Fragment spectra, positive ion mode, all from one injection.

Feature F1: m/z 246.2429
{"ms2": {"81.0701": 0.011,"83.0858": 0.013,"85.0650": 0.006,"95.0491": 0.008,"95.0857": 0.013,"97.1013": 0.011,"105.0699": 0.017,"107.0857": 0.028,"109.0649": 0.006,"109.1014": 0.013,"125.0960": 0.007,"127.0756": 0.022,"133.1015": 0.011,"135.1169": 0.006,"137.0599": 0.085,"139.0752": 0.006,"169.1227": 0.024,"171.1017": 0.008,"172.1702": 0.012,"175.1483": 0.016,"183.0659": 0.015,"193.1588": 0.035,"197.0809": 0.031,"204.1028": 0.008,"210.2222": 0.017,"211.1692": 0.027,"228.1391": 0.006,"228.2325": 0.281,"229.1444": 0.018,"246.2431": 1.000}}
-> Unknown. RT 6.3 min.

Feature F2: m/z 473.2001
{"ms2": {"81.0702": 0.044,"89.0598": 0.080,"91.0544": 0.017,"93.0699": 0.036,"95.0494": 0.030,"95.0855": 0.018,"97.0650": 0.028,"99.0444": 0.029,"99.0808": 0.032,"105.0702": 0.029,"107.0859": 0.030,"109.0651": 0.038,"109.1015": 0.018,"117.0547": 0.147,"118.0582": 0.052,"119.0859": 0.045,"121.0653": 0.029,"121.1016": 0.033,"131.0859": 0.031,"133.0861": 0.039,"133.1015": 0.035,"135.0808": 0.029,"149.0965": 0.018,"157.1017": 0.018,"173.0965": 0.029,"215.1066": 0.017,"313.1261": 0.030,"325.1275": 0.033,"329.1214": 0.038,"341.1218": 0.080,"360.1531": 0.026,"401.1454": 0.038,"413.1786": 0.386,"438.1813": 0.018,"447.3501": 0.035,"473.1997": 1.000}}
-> Small ions: 135.0808 C9H11O+, 133.1015 C10H13+, 133.0861 C6H13O3+, 131.0859 C10H11+, 121.1016 C9H13+, 121.0653 C8H9O+, 119.0859 C9H11+, 117.0547 C5H9O3+, 109.0651 C7H9O+, 107.0859 C8H11+, 105.0702 C8H9+, 99.0808 C6H11O+, 99.0444 C5H7O2+, 97.0650 C6H9O+, 95.0494 C6H7O+, 93.0699 C7H9+, 89.0598 C4H9O2+, 81.0702 C6H9+. Possible markers: 89.0598 (polyethylene glycol unit). RT 6.6 min.

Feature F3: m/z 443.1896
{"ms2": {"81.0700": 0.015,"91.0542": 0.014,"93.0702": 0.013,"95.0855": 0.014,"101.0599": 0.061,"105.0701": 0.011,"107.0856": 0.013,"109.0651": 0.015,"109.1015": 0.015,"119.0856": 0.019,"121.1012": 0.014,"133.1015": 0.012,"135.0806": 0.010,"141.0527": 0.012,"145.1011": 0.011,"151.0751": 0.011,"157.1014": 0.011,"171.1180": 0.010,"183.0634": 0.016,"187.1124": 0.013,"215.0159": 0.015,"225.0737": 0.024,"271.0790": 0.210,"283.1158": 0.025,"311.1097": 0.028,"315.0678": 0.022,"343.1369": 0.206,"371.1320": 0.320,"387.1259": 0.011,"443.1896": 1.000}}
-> Small ions: 119.0856 C9H11+, 101.0599 C5H9O2+. RT 8.0 min.

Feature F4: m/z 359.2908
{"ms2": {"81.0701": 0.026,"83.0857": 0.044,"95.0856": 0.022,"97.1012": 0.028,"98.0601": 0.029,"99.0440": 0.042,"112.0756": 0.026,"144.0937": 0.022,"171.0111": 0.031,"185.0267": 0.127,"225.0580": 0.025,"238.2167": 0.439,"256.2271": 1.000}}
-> No annotation. RT 6.0 min.

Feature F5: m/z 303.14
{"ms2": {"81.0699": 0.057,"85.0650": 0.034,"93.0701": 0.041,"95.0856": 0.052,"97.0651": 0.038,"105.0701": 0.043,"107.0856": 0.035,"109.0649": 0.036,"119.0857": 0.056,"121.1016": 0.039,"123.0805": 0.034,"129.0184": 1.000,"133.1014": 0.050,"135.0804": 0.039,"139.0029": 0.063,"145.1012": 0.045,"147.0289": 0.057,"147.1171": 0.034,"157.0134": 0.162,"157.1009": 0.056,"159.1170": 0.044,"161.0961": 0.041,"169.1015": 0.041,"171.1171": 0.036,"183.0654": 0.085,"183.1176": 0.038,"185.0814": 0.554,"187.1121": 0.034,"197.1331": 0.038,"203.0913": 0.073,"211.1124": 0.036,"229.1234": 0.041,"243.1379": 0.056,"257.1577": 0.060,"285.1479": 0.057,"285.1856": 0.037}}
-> Small ions: 157.1009 C12H13+, 119.0857 C9H11+, 95.0856 C7H11+, 81.0699 C6H9+. RT 6.5 min.

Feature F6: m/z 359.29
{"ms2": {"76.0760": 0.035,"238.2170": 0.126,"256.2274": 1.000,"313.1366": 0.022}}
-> Unknown. RT 5.5 min.

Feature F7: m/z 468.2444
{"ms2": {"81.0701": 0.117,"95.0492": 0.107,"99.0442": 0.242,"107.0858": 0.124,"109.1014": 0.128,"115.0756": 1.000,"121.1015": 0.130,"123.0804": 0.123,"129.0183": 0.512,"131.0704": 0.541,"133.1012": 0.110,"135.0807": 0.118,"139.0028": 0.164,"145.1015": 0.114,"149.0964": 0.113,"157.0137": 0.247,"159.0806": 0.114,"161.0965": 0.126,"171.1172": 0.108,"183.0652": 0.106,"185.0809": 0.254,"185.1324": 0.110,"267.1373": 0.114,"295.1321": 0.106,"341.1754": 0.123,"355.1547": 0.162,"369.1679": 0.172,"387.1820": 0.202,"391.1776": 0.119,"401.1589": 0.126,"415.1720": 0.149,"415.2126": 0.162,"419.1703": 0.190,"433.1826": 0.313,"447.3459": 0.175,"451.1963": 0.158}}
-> Small ions: 171.1172 C13H15+, 157.0137 C6H5O5+, 149.0964 C10H13O+, 145.1015 C11H13+, 135.0807 C9H11O+, 133.1012 C10H13+, 131.0704 C6H11O3+, 129.0183 C5H5O4+, 123.0804 C8H11O+, 121.1015 C9H13+, 115.0756 C6H11O2+, 109.1014 C8H13+, 107.0858 C8H11+, 99.0442 C5H7O2+, 95.0492 C6H7O+, 81.0701 C6H9+. RT 6.8 min.

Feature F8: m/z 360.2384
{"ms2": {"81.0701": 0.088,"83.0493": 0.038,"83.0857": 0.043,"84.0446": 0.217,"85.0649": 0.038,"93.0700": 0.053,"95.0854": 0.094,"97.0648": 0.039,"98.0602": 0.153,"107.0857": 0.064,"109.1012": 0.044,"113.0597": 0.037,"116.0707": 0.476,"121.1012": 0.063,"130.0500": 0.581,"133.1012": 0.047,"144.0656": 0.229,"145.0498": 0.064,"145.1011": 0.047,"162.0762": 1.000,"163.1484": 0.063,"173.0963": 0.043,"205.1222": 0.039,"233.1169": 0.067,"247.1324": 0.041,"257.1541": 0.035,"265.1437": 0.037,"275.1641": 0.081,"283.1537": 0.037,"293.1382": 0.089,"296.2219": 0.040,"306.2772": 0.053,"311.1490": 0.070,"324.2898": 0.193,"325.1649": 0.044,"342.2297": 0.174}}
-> Small ions: 163.1484 C12H19+, 162.0762 C6H12NO4+, 145.0498 C6H9O4+, 144.0656 C6H10NO3+, 130.0500 C5H8NO3+, 121.1012 C9H13+, 116.0707 C5H10NO2+, 107.0857 C8H11+, 98.0602 C5H8NO+, 95.0854 C7H11+, 93.0700 C7H9+, 84.0446 C4H6NO+, 81.0701 C6H9+. Possible markers: 84.0446 (glutamate or glutamine fragment). RT 7.5 min.

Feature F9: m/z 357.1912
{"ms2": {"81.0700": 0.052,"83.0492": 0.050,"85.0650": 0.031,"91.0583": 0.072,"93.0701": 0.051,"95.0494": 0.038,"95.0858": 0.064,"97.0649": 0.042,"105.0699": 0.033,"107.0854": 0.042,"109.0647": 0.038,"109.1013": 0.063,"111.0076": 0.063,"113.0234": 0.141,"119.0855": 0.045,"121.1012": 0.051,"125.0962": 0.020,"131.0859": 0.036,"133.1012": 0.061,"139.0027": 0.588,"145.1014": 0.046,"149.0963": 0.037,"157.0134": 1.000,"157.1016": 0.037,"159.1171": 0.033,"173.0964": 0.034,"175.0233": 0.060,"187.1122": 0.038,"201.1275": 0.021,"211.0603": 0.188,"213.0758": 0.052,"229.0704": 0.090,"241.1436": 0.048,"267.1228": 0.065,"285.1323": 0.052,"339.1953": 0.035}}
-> Small ions: 157.0134 C6H5O5+, 133.1012 C10H13+, 121.1012 C9H13+, 113.0234 C5H5O3+, 111.0076 C5H3O3+, 109.1013 C8H13+, 95.0858 C7H11+, 93.0701 C7H9+, 83.0492 C5H7O+, 81.0700 C6H9+. RT 8.1 min.

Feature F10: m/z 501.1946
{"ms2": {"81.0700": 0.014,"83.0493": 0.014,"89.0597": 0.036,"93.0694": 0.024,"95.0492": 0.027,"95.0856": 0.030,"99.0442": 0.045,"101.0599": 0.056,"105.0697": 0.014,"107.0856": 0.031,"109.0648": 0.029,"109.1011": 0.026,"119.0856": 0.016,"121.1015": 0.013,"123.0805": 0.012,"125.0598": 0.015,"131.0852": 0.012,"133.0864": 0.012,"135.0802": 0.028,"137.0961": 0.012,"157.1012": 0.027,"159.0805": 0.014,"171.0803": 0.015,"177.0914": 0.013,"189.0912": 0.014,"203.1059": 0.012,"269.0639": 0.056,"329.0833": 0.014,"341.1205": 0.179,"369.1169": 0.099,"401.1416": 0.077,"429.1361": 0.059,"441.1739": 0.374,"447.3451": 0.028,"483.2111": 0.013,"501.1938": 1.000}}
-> Small ions: 157.1012 C12H13+, 135.0802 C9H11O+, 109.1011 C8H13+, 109.0648 C7H9O+, 107.0856 C8H11+, 101.0599 C5H9O2+, 99.0442 C5H7O2+, 95.0856 C7H11+, 95.0492 C6H7O+, 93.0694 C7H9+, 89.0597 C4H9O2+. RT 6.7 min.

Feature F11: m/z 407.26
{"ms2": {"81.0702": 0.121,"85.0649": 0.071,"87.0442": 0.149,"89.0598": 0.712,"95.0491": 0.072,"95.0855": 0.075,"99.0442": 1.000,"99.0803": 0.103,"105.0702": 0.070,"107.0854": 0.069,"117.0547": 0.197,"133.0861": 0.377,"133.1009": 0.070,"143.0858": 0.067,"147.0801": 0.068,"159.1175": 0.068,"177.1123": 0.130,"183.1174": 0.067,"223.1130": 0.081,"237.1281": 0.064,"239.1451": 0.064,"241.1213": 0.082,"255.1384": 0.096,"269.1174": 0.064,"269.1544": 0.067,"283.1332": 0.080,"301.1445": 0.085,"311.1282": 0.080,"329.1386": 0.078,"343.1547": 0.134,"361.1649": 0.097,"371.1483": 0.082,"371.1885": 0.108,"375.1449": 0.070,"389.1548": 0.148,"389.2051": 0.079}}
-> Small ions: 159.1175 C12H15+, 143.0858 C11H11+, 133.1009 C10H13+, 133.0861 C6H13O3+, 117.0547 C5H9O3+, 107.0854 C8H11+, 105.0702 C8H9+, 99.0803 C6H11O+, 99.0442 C5H7O2+, 95.0855 C7H11+, 95.0491 C6H7O+, 89.0598 C4H9O2+, 87.0442 C4H7O2+, 85.0649 C5H9O+, 81.0702 C6H9+. Possible markers: 133.0861 (polyethylene glycol unit), 89.0598 (polyethylene glycol unit). RT 6.1 min.

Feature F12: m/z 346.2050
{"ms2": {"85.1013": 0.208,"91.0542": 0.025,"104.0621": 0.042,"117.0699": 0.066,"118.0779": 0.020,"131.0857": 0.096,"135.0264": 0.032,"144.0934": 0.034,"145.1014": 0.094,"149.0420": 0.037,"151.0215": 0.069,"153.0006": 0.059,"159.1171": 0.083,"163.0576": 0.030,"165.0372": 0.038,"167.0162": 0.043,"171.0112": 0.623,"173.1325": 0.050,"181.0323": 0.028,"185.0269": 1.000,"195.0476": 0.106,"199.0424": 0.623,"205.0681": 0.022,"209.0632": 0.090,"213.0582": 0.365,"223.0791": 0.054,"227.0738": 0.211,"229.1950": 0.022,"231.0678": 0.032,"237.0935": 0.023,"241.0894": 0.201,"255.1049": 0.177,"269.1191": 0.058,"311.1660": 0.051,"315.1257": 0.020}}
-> Small ions: 173.1325 C13H17+, 159.1171 C12H15+, 145.1014 C11H13+, 131.0857 C10H11+, 117.0699 C9H9+, 85.1013 C6H13+. RT 7.6 min.

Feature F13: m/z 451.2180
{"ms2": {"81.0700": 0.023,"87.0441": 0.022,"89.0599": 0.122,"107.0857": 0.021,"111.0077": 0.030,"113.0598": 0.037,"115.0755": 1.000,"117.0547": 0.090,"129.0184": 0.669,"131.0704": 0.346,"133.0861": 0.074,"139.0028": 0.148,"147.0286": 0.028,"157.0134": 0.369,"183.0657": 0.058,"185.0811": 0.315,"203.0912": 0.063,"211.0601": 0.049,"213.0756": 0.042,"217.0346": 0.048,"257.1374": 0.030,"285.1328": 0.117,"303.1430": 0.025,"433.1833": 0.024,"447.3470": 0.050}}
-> Small ions: 157.0134 C6H5O5+, 133.0861 C6H13O3+, 131.0704 C6H11O3+, 129.0184 C5H5O4+, 117.0547 C5H9O3+, 115.0755 C6H11O2+, 89.0599 C4H9O2+. RT 6.7 min.

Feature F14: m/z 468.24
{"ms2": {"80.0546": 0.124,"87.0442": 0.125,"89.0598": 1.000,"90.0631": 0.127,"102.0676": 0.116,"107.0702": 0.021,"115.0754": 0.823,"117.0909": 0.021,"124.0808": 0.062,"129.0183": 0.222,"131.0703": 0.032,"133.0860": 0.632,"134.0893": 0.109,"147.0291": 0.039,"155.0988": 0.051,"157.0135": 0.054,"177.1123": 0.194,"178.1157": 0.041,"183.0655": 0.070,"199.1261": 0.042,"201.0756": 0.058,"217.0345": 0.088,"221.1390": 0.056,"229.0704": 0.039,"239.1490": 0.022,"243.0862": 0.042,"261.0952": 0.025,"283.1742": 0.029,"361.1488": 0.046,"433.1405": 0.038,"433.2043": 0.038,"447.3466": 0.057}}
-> Small ions: 157.0135 C6H5O5+, 133.0860 C6H13O3+, 129.0183 C5H5O4+, 115.0754 C6H11O2+, 89.0598 C4H9O2+, 87.0442 C4H7O2+. Possible markers: 133.0860 (polyethylene glycol unit), 89.0598 (polyethylene glycol unit). RT 5.4 min.

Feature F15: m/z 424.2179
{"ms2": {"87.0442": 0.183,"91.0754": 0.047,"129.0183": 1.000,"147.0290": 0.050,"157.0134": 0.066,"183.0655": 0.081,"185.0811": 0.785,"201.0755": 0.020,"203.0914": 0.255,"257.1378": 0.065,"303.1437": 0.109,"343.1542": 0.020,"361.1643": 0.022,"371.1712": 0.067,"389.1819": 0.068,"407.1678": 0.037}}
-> Small ions: 157.0134 C6H5O5+, 147.0290 C5H7O5+, 129.0183 C5H5O4+, 87.0442 C4H7O2+. RT 6.6 min.

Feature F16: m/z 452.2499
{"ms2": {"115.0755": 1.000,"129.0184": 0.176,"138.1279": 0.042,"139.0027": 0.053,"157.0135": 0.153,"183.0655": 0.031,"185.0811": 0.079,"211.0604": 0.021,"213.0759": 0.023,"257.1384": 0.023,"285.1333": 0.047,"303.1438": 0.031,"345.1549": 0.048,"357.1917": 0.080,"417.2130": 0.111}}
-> Small ions: 157.0135 C6H5O5+, 129.0184 C5H5O4+, 115.0755 C6H11O2+. RT 8.4 min.

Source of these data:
Source given for the study: environmental samples
MS platform: Q Exactive
Preparation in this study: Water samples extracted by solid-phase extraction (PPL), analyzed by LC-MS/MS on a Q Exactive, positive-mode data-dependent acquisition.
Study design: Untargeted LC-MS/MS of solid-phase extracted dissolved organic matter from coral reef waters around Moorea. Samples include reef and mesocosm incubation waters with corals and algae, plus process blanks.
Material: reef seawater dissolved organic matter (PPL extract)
Setting: coral reef, Moorea
Extract: solid-phase extraction (PPL)
Data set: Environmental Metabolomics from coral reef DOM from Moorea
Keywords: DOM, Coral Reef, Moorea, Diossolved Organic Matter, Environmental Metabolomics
